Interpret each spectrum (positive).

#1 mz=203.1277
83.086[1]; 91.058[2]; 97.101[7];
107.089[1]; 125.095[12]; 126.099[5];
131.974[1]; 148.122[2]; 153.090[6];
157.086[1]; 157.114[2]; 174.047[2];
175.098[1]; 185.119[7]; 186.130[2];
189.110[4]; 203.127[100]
[M+H]+ of C10H18O4; best candidate, uncertain: COC(=O)CCCCCCCC(=O)O. A better scan would help confirm this. Eluted at 233 s.
Possible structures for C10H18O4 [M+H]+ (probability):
COC(=O)CCCCCCCC(=O)O (0.60)
Sebacic acid, O=C(O)CCCCCCCCC(=O)O (0.08)
something else (0.32)
Fragment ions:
83.086 C6H11+
97.101 C7H13+
125.095 C8H13O+
153.090 C9H13O2+
157.086 C8H13O3+
189.110 C9H17O4+
203.127 C10H19O4+ (precursor)

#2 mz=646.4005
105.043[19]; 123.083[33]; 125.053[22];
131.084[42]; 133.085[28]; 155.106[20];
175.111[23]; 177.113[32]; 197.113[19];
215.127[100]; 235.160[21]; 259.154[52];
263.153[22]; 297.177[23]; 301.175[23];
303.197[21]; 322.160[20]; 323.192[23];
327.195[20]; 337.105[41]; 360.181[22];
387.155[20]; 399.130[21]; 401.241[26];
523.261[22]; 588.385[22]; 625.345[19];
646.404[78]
Composition C29H60NO14+; not identified further. A better scan would help confirm this. Eluted at 236 s.
Fragment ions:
133.085 C6H13O3+
155.106 C9H15O2+
175.111 C12H15O+
177.113 C8H17O4+
215.127 C11H19O4+
259.154 C13H23O5+
322.160 C24H20N+
327.195 C21H27O3+
646.404 C29H60NO14+ (precursor)

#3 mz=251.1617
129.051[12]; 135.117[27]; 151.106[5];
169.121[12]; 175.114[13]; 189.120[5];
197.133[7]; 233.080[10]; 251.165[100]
No annotation. Eluted at 236 s.

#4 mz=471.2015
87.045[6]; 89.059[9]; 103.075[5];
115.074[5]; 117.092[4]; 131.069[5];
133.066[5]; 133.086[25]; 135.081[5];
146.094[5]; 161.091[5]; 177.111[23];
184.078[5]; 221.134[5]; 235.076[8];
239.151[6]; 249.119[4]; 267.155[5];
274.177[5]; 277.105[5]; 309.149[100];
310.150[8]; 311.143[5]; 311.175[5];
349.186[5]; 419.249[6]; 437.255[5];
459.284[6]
Best ion formula, uncertain: C26H31O8+. A better scan would help confirm this. Eluted at 237 s.
Fragment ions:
87.045 C4H7O2+
89.059 C4H9O2+
103.075 C5H11O2+
115.074 C6H11O2+
117.092 C6H13O2+
131.069 C6H11O3+
133.066 C9H9O+
133.086 C6H13O3+
135.081 C9H11O+
177.111 C8H17O4+
235.076 C16H11O2+
277.105 C15H17O5+
309.149 C20H21O3+
311.143 C23H19O+

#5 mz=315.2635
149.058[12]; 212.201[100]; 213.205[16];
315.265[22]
[M+H]+ of C17H34N2O3; best candidate, uncertain: 2-[3-(decanoylamino)propyl-dimethylazaniumyl]acetate, CCCCCCCCCC(=O)NCCC[N+](C)(C)CC(=O)[O-]. Eluted at 238 s.
Possible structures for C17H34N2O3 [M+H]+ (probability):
2-[3-(decanoylamino)propyl-dimethylazaniumyl]acetate, CCCCCCCCCC(=O)NCCC[N+](C)(C)CC(=O)[O-] (0.54)
something else (0.46)
Fragment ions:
149.058 C9H9O2+
212.201 C13H26NO+
315.265 C17H35N2O3+ (precursor)

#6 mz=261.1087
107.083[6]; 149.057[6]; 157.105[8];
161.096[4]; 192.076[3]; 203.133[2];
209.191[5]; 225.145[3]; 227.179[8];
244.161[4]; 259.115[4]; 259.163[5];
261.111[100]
Composition C13H18NaO4+; not identified further. A better scan would help confirm this. Eluted at 241 s.

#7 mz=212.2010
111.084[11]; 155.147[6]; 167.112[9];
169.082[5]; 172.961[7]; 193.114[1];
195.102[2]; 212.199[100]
Best ion formula, uncertain: C13H26NO+. A better scan would help confirm this. Eluted at 242 s.

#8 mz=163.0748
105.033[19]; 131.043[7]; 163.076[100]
Best ion formula, uncertain: C10H11O2+. Possibly formed in the source. Eluted at 242 s.
Fragment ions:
105.033 C7H5O+
163.076 C10H11O2+ (precursor)

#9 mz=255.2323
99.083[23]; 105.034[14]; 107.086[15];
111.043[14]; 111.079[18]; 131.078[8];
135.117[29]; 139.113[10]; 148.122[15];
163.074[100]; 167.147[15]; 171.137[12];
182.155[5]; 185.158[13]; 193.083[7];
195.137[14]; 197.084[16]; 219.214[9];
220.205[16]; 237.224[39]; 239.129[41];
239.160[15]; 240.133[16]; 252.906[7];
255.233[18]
Best ion formula, uncertain: C16H31O2+. Much of the strong signal is not assigned to this ion. Eluted at 243 s.

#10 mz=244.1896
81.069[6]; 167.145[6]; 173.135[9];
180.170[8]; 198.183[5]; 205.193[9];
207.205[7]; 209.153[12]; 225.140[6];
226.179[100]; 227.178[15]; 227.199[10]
Likely N-Undecanoylglycine, CCCCCCCCCCC(=O)NCC(=O)O or a close isomer (C13H25NO3, [M+H]+). Eluted at 245 s.
Possible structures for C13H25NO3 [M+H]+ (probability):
N-Undecanoylglycine, CCCCCCCCCCC(=O)NCC(=O)O (0.83)
something else (0.17)
Fragment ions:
81.069 C6H9+
198.183 C12H24NO+
209.153 C13H21O2+
226.179 C13H24NO2+

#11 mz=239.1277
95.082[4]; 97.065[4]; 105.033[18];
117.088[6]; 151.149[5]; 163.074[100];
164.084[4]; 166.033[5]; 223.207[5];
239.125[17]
C13H19O4+; most likely C13H18O4 as [M+H]+. No structure assigned. Class: Benzene and substituted derivatives. A better scan would help confirm this. Eluted at 246 s.
Possible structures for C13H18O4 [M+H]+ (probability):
1-(2-hydroxypropoxy)propan-2-yl benzoate, CC(O)COCC(C)OC(=O)c1ccccc1 (0.30)
3-(3-hydroxypropoxy)propyl benzoate, O=C(OCCCOCCCO)c1ccccc1 (0.11)
2-(2-hydroxypropoxy)propyl benzoate, CC(O)COC(C)COC(=O)c1ccccc1 (0.05)
1-(1-hydroxypropan-2-yloxy)propan-2-yl benzoate, CC(CO)OCC(C)OC(=O)c1ccccc1 (0.05)
2-(1-hydroxypropan-2-yloxy)propyl benzoate, CC(CO)OC(C)COC(=O)c1ccccc1 (0.03)
something else (0.46)
Fragment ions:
97.065 C6H9O+
105.033 C7H5O+
163.074 C10H11O2+
239.125 C13H19O4+ (precursor)

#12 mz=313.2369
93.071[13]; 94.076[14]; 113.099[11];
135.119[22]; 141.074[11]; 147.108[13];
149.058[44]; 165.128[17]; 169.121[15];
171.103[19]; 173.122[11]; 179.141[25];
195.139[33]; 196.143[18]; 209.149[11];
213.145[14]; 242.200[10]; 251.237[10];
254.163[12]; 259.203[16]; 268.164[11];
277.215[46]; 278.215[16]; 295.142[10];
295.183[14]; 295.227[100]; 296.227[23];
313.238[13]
C18H33O4+; most likely C18H32O4 as [M+H]+. No structure assigned. Eluted at 250 s.
Fragment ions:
93.071 C7H9+
149.058 C9H9O2+
165.128 C11H17O+
169.121 C10H17O2+
195.139 C12H19O2+
251.237 C17H31O+
259.203 C18H27O+
277.215 C18H29O2+
295.227 C18H31O3+
313.238 C18H33O4+ (precursor)

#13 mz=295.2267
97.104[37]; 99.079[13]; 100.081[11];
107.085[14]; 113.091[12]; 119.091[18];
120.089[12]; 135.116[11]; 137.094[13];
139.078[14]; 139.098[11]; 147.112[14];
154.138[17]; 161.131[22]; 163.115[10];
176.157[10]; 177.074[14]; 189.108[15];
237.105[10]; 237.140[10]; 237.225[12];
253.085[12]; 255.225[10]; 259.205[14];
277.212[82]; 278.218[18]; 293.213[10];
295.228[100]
Composition C18H31O3+; not identified further. Eluted at 251 s.

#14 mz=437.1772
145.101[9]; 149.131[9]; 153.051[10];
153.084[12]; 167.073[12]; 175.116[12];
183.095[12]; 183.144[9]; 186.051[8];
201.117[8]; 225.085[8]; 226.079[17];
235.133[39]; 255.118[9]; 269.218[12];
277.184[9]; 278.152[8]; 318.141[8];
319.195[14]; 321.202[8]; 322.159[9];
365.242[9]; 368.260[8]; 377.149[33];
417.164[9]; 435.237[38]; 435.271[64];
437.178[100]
Best ion formula, uncertain: C20H30NaO9+. A better scan would help confirm this. Much of the strong signal is not assigned to this ion. Eluted at 256 s.

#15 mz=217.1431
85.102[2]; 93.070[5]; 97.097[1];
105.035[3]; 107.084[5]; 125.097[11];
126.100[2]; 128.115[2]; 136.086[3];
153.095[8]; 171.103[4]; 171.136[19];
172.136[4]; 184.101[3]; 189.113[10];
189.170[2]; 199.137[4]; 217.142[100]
C11H21O4+; most likely C11H20O4 as [M+H]+. No structure assigned. A better scan would help confirm this. Eluted at 257 s.
Possible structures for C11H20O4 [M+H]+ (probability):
azelaic acid monoethyl ester, CCOC(=O)CCCCCCCC(=O)O (0.49)
Undecanedioic acid, O=C(O)CCCCCCCCCC(=O)O (0.03)
something else (0.48)
Fragment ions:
85.102 C6H13+
93.070 C7H9+
125.097 C8H13O+
171.136 C10H19O2+
189.113 C9H17O4+
217.142 C11H21O4+ (precursor)

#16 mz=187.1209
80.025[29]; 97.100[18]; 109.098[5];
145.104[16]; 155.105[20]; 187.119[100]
Composition C10H16N2Na+; not identified further. Another ion of the same compound would help confirm this. Eluted at 257 s.

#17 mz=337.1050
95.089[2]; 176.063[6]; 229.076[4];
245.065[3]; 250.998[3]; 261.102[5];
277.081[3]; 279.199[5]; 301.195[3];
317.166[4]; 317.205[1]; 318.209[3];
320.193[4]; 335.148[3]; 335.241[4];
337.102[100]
Best ion formula, uncertain: C18H18NaO5+. Another ion of the same compound would help confirm this. Eluted at 258 s.

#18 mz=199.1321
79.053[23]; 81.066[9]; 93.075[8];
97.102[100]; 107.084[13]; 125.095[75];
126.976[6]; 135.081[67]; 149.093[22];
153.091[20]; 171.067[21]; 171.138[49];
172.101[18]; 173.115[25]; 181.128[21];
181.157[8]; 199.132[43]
Composition C11H19O3+; not identified further. A better scan would help confirm this. Eluted at 259 s.
Fragment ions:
79.053 C6H7+
97.102 C7H13+
125.095 C8H13O+
135.081 C9H11O+
153.091 C9H13O2+
171.138 C10H19O2+
199.132 C11H19O3+ (precursor)

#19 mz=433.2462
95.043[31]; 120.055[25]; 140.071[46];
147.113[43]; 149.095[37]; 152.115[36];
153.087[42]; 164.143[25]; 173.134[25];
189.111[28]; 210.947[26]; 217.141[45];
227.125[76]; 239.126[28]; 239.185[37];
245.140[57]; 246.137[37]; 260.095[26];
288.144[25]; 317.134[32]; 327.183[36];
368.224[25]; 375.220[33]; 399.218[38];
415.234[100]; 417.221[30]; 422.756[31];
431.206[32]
Composition C21H37O9+; not identified further. A better scan would help confirm this. Much of the strong signal is not assigned to this ion. Eluted at 259 s.

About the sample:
Species: Homo sapiens
Instrument: maXis
Preparation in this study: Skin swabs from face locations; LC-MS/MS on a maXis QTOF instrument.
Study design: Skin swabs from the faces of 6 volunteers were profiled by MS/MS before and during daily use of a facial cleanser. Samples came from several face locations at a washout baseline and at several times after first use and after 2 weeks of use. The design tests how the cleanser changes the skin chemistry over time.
Material: facial skin swab
Treatment: Colgate facial cleanser
Time: day 1, 4 hours after first use
Title: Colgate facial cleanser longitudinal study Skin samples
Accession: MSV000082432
